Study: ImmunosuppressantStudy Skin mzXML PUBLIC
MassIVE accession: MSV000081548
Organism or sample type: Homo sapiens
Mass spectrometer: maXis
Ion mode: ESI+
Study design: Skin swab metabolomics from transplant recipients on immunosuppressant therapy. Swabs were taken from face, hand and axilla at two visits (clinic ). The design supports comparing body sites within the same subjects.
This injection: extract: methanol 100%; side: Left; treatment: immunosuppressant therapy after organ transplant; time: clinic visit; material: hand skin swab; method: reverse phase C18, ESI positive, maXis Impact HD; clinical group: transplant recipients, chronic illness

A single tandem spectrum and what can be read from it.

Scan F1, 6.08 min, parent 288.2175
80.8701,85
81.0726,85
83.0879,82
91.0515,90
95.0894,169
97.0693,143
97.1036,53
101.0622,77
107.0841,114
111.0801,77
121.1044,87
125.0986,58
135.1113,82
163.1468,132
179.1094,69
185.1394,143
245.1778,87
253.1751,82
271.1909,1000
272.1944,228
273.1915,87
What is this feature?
Tentative composition C15H30NO4+.
Annotated peaks: 271.1909 = C15H27O4+ (NH3 lost) | 111.0801 = C7H11O+
